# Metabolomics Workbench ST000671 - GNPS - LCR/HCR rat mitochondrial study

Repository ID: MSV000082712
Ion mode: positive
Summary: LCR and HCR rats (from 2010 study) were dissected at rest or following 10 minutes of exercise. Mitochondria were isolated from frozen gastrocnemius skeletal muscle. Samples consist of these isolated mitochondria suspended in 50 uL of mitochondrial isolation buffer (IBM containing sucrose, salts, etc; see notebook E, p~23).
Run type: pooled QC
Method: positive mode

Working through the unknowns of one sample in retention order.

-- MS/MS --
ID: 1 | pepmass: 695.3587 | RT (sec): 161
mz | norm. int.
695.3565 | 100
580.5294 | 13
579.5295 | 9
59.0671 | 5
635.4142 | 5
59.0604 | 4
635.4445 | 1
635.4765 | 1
Tentative composition C35H57N2O8P2+. This ion alone may not settle the call.

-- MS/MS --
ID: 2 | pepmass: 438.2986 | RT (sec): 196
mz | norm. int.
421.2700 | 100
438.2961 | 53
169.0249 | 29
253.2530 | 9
Tentative formulas, best first: C23H40N3O5+ (87% of fragment height).

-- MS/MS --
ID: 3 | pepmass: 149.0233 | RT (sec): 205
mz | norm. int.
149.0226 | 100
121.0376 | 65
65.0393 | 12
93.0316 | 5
Ion formula C8H5O3+; adduct and structure open.

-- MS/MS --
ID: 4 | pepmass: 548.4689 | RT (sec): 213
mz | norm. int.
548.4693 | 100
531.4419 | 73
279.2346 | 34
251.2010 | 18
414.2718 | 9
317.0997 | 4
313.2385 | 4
Tentative composition C34H62NO4+. Estimated probability 0.59.
Ranked candidates for C34H58O4 [M+NH4]+: CCC=CCC=CCC=CCCCCCCCC(=O)OC(C=CCCCCCC)CCCCCCC(=O)O: 0.06 | CCCC=CCC=CCCCCCCCC(=O)OC(C=CCC=CCCCCC)CCCCCCC(=O)O: 0.04 | something else: 0.90
Fragment ions: m/z 548.4693 precursor | m/z 531.4419 C34H59O4+ loss of NH3 | m/z 313.2385 C18H33O4+ | m/z 251.2010 C16H27O2+

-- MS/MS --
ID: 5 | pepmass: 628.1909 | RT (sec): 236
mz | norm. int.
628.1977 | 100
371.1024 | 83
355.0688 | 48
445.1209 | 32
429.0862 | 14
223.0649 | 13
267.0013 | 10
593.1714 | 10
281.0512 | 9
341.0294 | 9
Unknown.

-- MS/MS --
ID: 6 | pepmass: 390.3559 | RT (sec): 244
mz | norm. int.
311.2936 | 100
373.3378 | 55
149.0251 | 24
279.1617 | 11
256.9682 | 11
Tentative composition C22H48NO4+. A better scan would help confirm this.

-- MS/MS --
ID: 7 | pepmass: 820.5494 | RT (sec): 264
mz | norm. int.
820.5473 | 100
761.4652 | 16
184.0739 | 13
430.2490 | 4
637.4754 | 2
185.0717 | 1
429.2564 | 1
Tentative composition C44H80NNaO9P+. This ion alone may not settle the call. Estimated probability 0.54.

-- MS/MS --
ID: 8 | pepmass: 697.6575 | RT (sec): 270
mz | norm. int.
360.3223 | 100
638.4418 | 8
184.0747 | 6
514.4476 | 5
Tentative composition C44H86N2NaO2+. Estimated probability 0.89.
Fragment ions: m/z 360.3223 C22H43NNaO+

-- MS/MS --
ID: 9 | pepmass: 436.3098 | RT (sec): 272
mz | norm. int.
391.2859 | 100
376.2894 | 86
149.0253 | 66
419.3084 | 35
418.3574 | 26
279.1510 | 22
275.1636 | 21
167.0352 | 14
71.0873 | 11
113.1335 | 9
Tentative formulas, best first: C22H46NO5S+ (75% of fragment height). Mass differences fit C2H4O2 to 376.2894. By mass alone: 113.1335 C8H17+.

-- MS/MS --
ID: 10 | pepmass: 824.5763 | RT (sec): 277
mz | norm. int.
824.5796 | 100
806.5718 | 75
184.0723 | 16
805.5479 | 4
A weak lead: PC 38:5;O, C46H82NO9P, [M+H]+. A better scan would help confirm this. Estimated probability 0.64.
Fragment ions: m/z 824.5796 precursor | m/z 806.5718 C46H81NO8P+ loss of H2O | m/z 184.0723 C9H12O4+•

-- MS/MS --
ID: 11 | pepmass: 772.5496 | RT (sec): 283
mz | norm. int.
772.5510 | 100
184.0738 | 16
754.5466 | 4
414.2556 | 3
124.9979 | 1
Probably PC 34:3;O, C42H78NO9P, as [M+H]+. Estimated probability 0.82.
Fragment ions: m/z 772.5510 precursor | m/z 184.0738 C5H15NO4P+

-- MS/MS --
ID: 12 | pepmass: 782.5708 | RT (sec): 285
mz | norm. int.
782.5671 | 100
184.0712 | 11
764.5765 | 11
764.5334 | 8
Tentative composition C44H81NO8P+.

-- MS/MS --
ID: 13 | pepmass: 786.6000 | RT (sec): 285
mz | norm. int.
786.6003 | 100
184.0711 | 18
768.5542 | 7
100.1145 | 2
Ion formula C44H85NO8P+; adduct and structure open.

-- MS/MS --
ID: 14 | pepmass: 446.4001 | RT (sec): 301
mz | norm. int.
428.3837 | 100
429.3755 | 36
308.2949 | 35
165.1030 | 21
Tentative composition C29H52NO2+.

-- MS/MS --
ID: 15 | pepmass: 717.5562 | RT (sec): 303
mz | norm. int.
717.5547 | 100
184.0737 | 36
C39H78N2O7P+; most likely C39H77N2O7P as [M+H]+. No structure assigned. Estimated probability 0.89.
Fragment ions: m/z 717.5547 precursor | m/z 184.0737 C5H15NO4P+

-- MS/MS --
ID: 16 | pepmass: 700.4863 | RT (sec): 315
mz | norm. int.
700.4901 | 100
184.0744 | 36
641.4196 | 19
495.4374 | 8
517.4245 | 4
Tentative composition C36H72NNaO8P+. Class: Glycerophospholipids. Estimated probability 0.52.
Fragment ions: m/z 700.4901 precursor | m/z 641.4196 C33H63NaO8P+ loss of C3H9N | m/z 495.4374 C29H60NaO4+

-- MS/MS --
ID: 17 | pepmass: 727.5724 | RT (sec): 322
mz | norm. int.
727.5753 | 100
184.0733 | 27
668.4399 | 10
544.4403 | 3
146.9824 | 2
C41H80N2O6P+; most likely C41H79N2O6P as [M+H]+. No structure assigned. Estimated probability 0.81.
Fragment ions: m/z 727.5753 precursor | m/z 184.0733 C5H15NO4P+

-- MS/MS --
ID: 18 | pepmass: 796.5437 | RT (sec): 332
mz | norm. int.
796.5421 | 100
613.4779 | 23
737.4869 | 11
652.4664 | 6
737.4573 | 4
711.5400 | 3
A weak lead: PC 34:2;O, C42H80NO9P, [M+Na]+. Estimated probability 0.53.
Fragment ions: m/z 796.5421 precursor | m/z 652.4664 C35H68NNaO6P+

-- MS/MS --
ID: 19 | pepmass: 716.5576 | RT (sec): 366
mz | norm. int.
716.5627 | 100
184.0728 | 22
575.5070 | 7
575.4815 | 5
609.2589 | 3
C40H79NO7P+; most likely C40H78NO7P as [M+H]+. No structure assigned. Class: Glycerophospholipids. Estimated probability 0.84.
Fragment ions: m/z 716.5627 precursor | m/z 575.5070 C37H67O4+ | m/z 575.4815 C33H68O5P+ | m/z 184.0728 C5H15NO4P+

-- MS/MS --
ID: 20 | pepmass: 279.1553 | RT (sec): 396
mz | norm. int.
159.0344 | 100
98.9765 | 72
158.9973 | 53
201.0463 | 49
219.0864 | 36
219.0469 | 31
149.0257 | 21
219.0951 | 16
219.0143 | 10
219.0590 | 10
Reads as calcium adduct ion (CaC10H27N2O4+). Estimated probability 0.73.

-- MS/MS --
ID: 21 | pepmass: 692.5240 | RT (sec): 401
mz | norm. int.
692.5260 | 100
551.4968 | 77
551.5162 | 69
A weak lead: PE 32:0, C37H74NO8P, [M+H]+. A better scan would help confirm this. Estimated probability 0.61.

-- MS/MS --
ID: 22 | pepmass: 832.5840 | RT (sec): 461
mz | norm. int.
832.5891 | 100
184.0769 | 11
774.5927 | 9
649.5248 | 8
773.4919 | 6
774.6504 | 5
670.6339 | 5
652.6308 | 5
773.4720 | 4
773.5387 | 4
C48H83NO8P+; most likely C48H82NO8P as [M+H]+. No structure assigned. Estimated probability 0.73.
Fragment ions: m/z 832.5891 precursor | m/z 773.5387 C45H76NO7P+• | m/z 184.0769 C12H10NO+

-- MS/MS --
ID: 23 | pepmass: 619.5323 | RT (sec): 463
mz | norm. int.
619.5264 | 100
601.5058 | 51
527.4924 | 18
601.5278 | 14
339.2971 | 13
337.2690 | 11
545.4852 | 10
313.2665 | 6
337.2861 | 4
Tentative composition C39H71O5+. A better scan would help confirm this.

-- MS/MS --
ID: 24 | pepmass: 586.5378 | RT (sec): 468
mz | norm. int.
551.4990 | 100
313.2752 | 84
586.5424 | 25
Ion formula C35H72NO5+; adduct and structure open.

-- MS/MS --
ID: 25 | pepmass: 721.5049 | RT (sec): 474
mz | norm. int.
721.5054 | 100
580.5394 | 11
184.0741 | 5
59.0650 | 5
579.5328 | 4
Tentative composition C44H70N2O4P+. This ion alone may not settle the call.

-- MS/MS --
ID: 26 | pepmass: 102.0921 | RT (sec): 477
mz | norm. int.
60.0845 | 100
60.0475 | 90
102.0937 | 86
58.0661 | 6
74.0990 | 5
Tentative composition C5H12NO+.

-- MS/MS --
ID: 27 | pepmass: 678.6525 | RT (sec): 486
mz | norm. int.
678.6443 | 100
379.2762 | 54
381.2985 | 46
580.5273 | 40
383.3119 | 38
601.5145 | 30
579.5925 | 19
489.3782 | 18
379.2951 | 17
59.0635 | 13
Reads as inorganic or metal-containing ion. A better scan would help confirm this. Estimated probability 0.56.

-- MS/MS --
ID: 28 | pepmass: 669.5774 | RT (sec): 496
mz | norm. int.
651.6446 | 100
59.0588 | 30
Reads as inorganic or metal-containing ion. Estimated probability 0.80.

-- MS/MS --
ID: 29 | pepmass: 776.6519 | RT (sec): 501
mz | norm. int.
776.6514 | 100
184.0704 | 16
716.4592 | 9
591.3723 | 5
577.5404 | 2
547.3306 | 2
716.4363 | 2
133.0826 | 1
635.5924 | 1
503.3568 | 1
Ion formula C44H91NO7P+; adduct and structure open.

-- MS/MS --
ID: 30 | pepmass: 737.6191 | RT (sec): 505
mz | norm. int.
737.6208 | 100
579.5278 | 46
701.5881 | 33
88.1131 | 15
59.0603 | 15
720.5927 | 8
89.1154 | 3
Mass differences fit NH3 to 720.5927. By mass alone: 88.1131 C5H14N+, 59.0603 C2H7N2+.

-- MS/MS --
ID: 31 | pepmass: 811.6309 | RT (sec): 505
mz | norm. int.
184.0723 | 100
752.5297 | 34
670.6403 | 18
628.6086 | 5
Tentative composition C46H88N2O7P+. Class: Glycerophospholipids. Estimated probability 0.82.
Fragment ions: m/z 184.0723 C9H12O4+•

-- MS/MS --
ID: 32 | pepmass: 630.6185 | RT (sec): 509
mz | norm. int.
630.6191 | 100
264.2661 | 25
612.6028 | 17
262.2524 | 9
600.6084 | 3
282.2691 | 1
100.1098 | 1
Tentative composition C42H80NO2+. A better scan would help confirm this.

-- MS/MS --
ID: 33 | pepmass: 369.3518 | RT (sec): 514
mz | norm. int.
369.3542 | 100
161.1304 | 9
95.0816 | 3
Ion formula C27H45+; adduct and structure open. A better scan would help confirm this.

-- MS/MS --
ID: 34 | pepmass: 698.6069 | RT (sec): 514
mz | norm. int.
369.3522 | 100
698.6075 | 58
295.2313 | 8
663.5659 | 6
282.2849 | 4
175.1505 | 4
C45H80NO4+; most likely C45H76O4 as [M+NH4]+. No structure assigned. Class: Steroids and steroid derivatives. A better scan would help confirm this. Estimated probability 0.80.
Fragment ions: m/z 698.6075 precursor | m/z 369.3522 C27H45+
